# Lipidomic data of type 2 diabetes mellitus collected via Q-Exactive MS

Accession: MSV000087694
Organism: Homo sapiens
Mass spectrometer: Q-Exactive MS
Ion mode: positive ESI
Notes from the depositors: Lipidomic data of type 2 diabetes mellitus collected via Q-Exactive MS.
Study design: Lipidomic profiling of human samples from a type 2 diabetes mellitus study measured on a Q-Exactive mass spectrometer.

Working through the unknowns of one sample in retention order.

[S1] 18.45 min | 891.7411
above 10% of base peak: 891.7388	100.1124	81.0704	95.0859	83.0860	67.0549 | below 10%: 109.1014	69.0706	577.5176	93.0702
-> Tentative composition C56H100NaO6+. Estimated probability 0.77.
Fragment ions: 67.0549: C5H7+; 69.0706: C5H9+; 81.0704: C6H9+; 83.0860: C6H11+; 93.0702: C7H9+; 95.0859: C7H11+; 109.1014: C8H13+; 577.5176: C35H70NaO4+; 891.7388: precursor

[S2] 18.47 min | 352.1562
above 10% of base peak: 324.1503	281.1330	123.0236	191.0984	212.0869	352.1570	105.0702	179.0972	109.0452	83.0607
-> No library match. No confident formula. Low-mass fragments fit 105.0702 C8H9+, 83.0607 C4H7N2+.

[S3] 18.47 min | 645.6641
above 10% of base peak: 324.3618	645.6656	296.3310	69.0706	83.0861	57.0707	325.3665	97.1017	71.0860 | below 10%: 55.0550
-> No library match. No confident formula. Low-mass fragments fit 97.1017 C7H13+, 83.0861 C6H11+, 71.0860 C5H11+, 69.0706 C5H9+.

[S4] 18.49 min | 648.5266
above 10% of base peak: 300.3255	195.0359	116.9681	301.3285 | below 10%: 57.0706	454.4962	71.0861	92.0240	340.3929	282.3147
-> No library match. No confident formula. Low-mass fragments fit 92.0240 C4H2N3+, 71.0861 C5H11+, 57.0706 C4H9+.

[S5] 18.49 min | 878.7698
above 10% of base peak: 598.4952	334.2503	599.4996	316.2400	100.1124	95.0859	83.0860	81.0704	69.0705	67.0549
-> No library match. No confident formula. Low-mass fragments fit 100.1124 C6H14N+, 95.0859 C7H11+, 83.0860 C6H11+, 81.0704 C6H9+, 69.0705 C5H9+, 67.0549 C5H7+.

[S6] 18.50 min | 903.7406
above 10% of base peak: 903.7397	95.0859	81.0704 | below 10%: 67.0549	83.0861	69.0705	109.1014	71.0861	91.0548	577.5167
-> Tentative composition C57H100NaO6+.
Fragment ions: 67.0549: C5H7+; 69.0705: C5H9+; 71.0861: C5H11+; 81.0704: C6H9+; 83.0861: C6H11+; 91.0548: C7H7+; 95.0859: C7H11+; 109.1014: C8H13+; 577.5167: C35H70NaO4+; 903.7397: precursor

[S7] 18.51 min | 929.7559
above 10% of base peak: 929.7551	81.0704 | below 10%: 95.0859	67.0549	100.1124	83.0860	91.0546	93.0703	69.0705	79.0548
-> Likely formula C59H102O6 ([M+Na]+, ion C59H102NaO6+). Class: Glycerolipids. Estimated probability 0.80.
Fragment ions: 67.0549: C5H7+; 69.0705: C5H9+; 79.0548: C6H7+; 81.0704: C6H9+; 83.0860: C6H11+; 91.0546: C7H7+; 93.0703: C7H9+; 95.0859: C7H11+; 929.7551: precursor

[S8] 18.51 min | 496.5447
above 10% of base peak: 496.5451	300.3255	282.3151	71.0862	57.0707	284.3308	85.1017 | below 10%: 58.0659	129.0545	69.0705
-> Composition C33H70NO+; not identified further.

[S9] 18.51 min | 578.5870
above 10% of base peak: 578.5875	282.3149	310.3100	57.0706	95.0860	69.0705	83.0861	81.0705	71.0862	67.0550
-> Tentative composition C38H76NO2+. Estimated probability 0.69.
Fragment ions: 57.0706: C4H9+; 67.0550: C5H7+; 69.0705: C5H9+; 71.0862: C5H11+; 81.0705: C6H9+; 83.0861: C6H11+; 95.0860: C7H11+; 578.5875: precursor

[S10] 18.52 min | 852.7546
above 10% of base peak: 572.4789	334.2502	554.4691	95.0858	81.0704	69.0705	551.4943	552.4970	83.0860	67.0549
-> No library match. No confident formula. Low-mass fragments fit 95.0858 C7H11+, 83.0860 C6H11+, 81.0704 C6H9+, 69.0705 C5H9+, 67.0549 C5H7+.

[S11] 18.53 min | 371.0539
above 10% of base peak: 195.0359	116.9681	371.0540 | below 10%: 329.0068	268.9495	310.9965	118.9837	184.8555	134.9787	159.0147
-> Likely metal adduct ion. Estimated probability 0.78.

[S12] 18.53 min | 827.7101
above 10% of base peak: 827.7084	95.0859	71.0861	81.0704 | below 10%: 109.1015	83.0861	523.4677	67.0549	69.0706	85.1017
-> Likely formula C51H96O6 ([M+Na]+, ion C51H96NaO6+). Class: Glycerolipids. Estimated probability 0.89.
Fragment ions: 67.0549: C5H7+; 69.0706: C5H9+; 71.0861: C5H11+; 81.0704: C6H9+; 83.0861: C6H11+; 85.1017: C6H13+; 95.0859: C7H11+; 109.1015: C8H13+; 827.7084: precursor

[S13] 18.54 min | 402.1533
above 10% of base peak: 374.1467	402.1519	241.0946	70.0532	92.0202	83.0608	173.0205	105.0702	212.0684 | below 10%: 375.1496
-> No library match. No confident formula. Low-mass fragments fit 105.0702 C8H9+, 83.0608 C4H7N2+.

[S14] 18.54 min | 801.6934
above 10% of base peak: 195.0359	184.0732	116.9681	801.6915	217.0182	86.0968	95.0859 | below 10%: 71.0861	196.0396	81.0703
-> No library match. No confident formula. Low-mass fragments fit 95.0859 C7H11+, 86.0968 C5H12N+, 71.0861 C5H11+.

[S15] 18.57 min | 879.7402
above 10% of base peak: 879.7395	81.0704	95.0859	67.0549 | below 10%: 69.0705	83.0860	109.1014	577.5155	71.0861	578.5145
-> Likely formula C55H100O6 ([M+Na]+, ion C55H100NaO6+). Class: Glycerolipids. Estimated probability 0.89.
Fragment ions: 67.0549: C5H7+; 69.0705: C5H9+; 71.0861: C5H11+; 81.0704: C6H9+; 83.0860: C6H11+; 95.0859: C7H11+; 109.1014: C8H13+; 879.7395: precursor
